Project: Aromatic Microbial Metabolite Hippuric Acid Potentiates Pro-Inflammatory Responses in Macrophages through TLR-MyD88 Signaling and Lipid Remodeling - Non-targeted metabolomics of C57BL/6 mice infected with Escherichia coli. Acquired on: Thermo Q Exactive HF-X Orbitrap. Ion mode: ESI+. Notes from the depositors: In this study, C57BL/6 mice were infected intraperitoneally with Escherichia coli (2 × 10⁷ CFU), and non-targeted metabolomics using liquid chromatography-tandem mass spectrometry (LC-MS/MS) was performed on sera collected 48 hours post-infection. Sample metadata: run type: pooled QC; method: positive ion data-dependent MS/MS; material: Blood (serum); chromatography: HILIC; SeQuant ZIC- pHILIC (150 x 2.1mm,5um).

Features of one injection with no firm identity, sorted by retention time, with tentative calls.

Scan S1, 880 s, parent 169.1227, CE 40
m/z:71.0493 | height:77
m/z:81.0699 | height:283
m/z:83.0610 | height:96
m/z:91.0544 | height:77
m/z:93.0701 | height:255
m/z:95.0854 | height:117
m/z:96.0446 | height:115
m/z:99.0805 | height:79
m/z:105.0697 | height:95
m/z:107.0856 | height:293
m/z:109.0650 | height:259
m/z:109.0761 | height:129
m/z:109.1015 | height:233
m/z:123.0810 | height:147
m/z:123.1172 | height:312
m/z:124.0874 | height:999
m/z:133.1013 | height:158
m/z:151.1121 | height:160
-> Best ion formula, uncertain: C10H17O2+. The call may need more than this one scan. (p = 0.70).
Peaks:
  71.0493 C4H7O+
  81.0699 C6H9+
  91.0544 C7H7+
  93.0701 C7H9+
  95.0854 C7H11+
  99.0805 C6H11O+
  105.0697 C8H9+
  107.0856 C8H11+
  109.0650 C7H9O+
  109.1015 C8H13+
  123.0810 C8H11O+
  123.1172 C9H15+
  133.1013 C10H13+
  151.1121 C10H15O+

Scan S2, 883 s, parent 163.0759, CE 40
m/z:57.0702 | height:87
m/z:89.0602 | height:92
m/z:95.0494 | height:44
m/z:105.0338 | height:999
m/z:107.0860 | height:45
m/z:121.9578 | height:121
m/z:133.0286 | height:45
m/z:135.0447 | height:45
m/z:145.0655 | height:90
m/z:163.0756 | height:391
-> Tentatively Allyl benzoate, C=CCOC(=O)c1ccccc1 (C10H10O2, [M+H]+). (p = 0.68) The spectrum may be mixed.
Ranked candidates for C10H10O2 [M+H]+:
  0.68 Allyl benzoate, C=CCOC(=O)c1ccccc1
  0.07 Benzoylacetone, CC(=O)CC(=O)c1ccccc1
  0.04 cyclopropyl benzoate, O=C(OC1CC1)c1ccccc1
  0.21 something else
Peaks:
  95.0494 C6H7O+
  105.0338 C7H5O+
  107.0860 C8H11+
  133.0286 C8H5O2+
  135.0447 C8H7O2+
  145.0655 C10H9O+
  163.0756 precursor

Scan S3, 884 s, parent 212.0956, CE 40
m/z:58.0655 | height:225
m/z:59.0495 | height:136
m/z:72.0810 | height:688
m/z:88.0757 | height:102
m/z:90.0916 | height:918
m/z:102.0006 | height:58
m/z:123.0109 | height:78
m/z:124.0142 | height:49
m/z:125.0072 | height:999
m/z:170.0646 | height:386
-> C7H18NO4S+; most likely C7H17NO4S as [M+H]+. No structure assigned. (p = 0.74).
Ranked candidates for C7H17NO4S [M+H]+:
  0.36 C[N+](C)(CCO)CCCS(=O)(=O)[O-]
  0.04 CCN(CCO)CCCS(=O)(=O)O (in silico)
  0.60 something else
Peaks:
  58.0655 C3H8N+
  59.0495 C3H7O+
  72.0810 C4H10N+
  88.0757 C4H10NO+
  90.0916 C4H12NO+
  102.0006 C3H4NOS+
  123.0109 C3H7O3S+

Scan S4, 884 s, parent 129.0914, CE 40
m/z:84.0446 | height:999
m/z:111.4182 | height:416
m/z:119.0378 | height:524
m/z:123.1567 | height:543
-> Ion formula C7H13O2+; adduct and structure open. Some main peaks are unassigned, so the spectrum may be mixed. The spectrum may be mixed.

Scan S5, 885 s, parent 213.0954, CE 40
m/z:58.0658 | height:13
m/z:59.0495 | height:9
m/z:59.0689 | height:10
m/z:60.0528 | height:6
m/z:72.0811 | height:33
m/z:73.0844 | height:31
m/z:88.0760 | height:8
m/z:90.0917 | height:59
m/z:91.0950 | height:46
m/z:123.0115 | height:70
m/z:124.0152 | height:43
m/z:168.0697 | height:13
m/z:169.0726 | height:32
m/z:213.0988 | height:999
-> Small ions: 90.0917 C4H12NO+, 88.0760 C4H10NO+, 59.0495 C3H7O+, 58.0658 C3H8N+. The spectrum may be mixed.

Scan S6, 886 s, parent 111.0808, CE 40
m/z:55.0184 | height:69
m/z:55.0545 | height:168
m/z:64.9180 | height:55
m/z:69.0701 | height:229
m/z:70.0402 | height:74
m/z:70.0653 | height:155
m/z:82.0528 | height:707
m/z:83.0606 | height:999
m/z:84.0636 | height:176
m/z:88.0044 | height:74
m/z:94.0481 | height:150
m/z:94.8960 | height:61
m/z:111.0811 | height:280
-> Small ions: 83.0606 C4H7N2+, 70.0653 C4H8N+, 70.0402 C2H4N3+, 69.0701 C5H9+, 55.0545 C4H7+, 55.0184 C3H3O+. Often a marker: 70.0653 (proline immonium); isomers are possible. The spectrum may be mixed.

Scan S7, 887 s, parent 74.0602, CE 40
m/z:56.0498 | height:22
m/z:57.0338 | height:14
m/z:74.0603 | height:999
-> C3H8NO+; most likely C3H7NO as [M+H]+. No structure assigned. (p = 0.89) The spectrum may be mixed.
Ranked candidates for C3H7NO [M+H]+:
  0.22 Aminoacetone, CC(=O)CN
  0.09 Propanamide, CCC(N)=O
  0.03 2-aminoprop-2-en-1-ol, C=C(N)CO
  0.66 something else
Peaks:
  56.0498 C3H6N+
  57.0338 C3H5O+
  74.0603 precursor

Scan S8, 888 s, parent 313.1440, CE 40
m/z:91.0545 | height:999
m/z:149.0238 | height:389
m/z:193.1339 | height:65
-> [M+H]+ of C19H20O4; probably Benzyl butyl phthalate, CCCCOC(=O)c1ccccc1C(=O)OCc1ccccc1 or a near isomer. (p = 0.86).
Ranked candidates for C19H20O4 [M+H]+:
  0.86 Benzyl butyl phthalate, CCCCOC(=O)c1ccccc1C(=O)OCc1ccccc1
  0.14 something else
Peaks:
  91.0545 C7H7+
  149.0238 C8H5O3+

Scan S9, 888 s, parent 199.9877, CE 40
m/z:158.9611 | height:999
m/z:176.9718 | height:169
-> Best ion formula, uncertain: C3H8NO5P2+. (p = 0.73).
Peaks:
  158.9611 CH5O5P2+

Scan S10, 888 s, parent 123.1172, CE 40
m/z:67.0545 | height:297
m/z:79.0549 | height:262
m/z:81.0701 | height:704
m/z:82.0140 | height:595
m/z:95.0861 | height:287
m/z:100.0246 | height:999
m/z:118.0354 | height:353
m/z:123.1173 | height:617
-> Best ion formula, uncertain: C9H15+. The spectrum may be mixed.

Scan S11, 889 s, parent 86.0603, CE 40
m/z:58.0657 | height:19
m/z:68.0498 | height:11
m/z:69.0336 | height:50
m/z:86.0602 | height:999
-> Tentatively 2-Pyrrolidinone, OC1=NCCC1 (C4H7NO, [M+H]+). This scan alone may not settle the call. (p = 0.62).
Ranked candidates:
  0.62 2-Pyrrolidinone, OC1=NCCC1 as [M+H]+
  0.05 gamma-Aminobutyric acid, NCCCC(=O)O as [M+H-H2O]+
  0.33 something else
Peaks:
  58.0657 C3H8N+
  68.0498 C4H6N+
  69.0336 C4H5O+
  86.0602 precursor

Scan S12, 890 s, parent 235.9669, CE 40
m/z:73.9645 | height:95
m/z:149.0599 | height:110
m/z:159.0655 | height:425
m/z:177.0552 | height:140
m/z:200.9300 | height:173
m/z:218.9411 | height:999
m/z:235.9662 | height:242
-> Likely inorganic or metal-containing ion. (p = 0.80)

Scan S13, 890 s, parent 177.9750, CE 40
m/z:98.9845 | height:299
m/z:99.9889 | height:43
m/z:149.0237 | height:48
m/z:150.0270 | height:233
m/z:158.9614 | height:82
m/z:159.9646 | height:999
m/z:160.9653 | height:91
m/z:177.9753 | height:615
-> Ion formula CH7O6P2+; adduct and structure open. The selected precursor is its M+1 isotope peak.

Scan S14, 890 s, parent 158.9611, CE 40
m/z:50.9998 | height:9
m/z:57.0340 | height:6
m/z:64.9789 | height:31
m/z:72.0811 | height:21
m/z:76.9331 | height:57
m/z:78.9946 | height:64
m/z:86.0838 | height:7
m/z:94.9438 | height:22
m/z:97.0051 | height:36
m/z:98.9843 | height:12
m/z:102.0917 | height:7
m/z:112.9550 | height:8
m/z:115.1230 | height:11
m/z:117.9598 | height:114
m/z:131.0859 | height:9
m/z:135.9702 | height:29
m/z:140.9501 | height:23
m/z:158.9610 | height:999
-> Ion formula CH5O5P2+; adduct and structure open. Another ion of the same compound would help confirm this.

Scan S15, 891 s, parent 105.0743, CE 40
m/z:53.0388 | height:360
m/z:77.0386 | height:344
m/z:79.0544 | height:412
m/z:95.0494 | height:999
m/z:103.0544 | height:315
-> Best ion formula, uncertain: C4H10NO2+. The selected precursor is its M+1 isotope peak. The spectrum may be mixed.

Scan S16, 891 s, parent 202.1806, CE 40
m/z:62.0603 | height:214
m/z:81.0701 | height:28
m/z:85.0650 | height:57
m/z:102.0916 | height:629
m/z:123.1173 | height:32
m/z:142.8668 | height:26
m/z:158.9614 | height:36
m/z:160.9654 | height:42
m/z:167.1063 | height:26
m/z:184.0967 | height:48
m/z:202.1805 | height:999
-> Tentatively 4-Hydroxy-1-(2-hydroxyethyl)-2,2,6,6-tetramethylpiperidine, CC1(C)CC(O)CC(C)(C)N1CCO or a related isomer (C11H23NO2, [M+H]+). (p = 0.52).
Ranked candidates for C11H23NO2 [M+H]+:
  0.38 4-Hydroxy-1-(2-hydroxyethyl)-2,2,6,6-tetramethylpiperidine, CC1(C)CC(O)CC(C)(C)N1CCO
  0.04 1-(2-hydroxyethyl)-2,2,5,6-tetramethylpiperidin-4-ol, CC1C(O)CC(C)(C)N(CCO)C1C
  0.04 1-(2-hydroxyethyl)-2,2,5,5-tetramethylpiperidin-4-ol, CC1(C)CN(CCO)C(C)(C)CC1O
  0.54 something else
Peaks:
  62.0603 C2H8NO+
  81.0701 C6H9+
  85.0650 C5H9O+
  102.0916 C5H12NO+
  123.1173 C9H15+
  202.1805 precursor

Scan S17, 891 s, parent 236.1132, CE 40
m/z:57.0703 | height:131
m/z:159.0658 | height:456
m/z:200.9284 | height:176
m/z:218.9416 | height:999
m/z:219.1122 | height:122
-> Ion formula C9H18NO6+; adduct and structure open.

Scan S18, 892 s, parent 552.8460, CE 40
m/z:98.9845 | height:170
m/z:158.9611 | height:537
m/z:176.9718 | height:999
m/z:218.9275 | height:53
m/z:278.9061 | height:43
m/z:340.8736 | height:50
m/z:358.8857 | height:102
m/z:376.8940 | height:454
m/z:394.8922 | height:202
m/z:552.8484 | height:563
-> Likely inorganic or metal-containing ion. (p = 0.80)

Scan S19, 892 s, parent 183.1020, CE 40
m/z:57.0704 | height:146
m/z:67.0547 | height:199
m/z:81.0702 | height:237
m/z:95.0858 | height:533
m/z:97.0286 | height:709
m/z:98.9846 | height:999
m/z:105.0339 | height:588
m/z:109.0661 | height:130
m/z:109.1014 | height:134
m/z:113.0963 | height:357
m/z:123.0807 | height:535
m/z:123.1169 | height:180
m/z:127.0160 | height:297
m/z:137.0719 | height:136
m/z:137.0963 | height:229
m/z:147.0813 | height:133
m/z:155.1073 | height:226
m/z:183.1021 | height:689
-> Ion formula C10H15O3+; adduct and structure open. (p = 1.00).
Peaks:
  57.0704 C4H9+
  67.0547 C5H7+
  81.0702 C6H9+
  95.0858 C7H11+
  97.0286 C5H5O2+
  105.0339 C7H5O+
  109.0661 C7H9O+
  109.1014 C8H13+
  113.0963 C7H13O+
  123.0807 C8H11O+
  137.0963 C9H13O+
  147.0813 C10H11O+
  155.1073 C9H15O2+
  183.1021 precursor

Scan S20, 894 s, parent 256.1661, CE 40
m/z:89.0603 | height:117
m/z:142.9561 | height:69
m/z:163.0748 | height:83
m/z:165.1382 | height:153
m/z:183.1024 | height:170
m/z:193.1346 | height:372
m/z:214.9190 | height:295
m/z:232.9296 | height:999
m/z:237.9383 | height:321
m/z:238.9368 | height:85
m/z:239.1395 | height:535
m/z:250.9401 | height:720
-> Losses from the precursor: NH3 to 239.1395. Small ions: 89.0603 C4H9O2+.

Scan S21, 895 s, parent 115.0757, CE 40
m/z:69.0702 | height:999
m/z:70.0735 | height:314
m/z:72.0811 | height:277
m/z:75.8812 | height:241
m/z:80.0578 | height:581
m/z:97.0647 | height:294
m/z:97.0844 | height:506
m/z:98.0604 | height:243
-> C6H11O2+; most likely C6H10O2 as [M+H]+. No structure assigned. The spectrum may be mixed.

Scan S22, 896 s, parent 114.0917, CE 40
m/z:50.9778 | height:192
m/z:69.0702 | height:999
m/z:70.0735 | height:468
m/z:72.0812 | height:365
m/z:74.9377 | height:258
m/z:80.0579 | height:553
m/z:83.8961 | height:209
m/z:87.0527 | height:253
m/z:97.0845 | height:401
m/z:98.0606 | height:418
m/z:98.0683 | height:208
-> C6H12NO+; most likely C6H11NO as [M+H]+. No structure assigned. Some main peaks are unassigned, so the spectrum may be mixed.

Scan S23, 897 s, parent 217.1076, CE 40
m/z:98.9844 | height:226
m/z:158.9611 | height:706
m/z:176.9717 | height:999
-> Ion formula C10H17O5+; adduct and structure open. Another ion of the same compound would help confirm this. Some main peaks are unassigned, so the spectrum may be mixed.

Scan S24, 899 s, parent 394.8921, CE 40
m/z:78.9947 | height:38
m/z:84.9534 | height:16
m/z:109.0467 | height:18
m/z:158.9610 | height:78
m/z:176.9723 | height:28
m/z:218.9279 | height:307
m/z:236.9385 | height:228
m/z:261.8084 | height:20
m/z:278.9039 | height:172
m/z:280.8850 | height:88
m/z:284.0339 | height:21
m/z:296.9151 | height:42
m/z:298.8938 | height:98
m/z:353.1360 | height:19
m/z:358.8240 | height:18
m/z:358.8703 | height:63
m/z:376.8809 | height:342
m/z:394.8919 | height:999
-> Likely inorganic or metal-containing ion. (p = 0.80)

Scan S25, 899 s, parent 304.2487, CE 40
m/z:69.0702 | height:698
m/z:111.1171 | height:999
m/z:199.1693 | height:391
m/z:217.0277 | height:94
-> [M+NH4]+ of C16H30O4; probably 2,2,4-Trimethyl-1,3-pentadienol diisobutyrate, CC(C)C(=O)OCC(C)(C)C(OC(=O)C(C)C)C(C)C or a near isomer. (p = 0.82).
Ranked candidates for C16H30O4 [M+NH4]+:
  0.45 2,2,4-Trimethyl-1,3-pentadienol diisobutyrate, CC(C)C(=O)OCC(C)(C)C(OC(=O)C(C)C)C(C)C
  0.55 something else
Peaks:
  69.0702 C5H9+
  111.1171 C8H15+
  199.1693 C12H23O2+
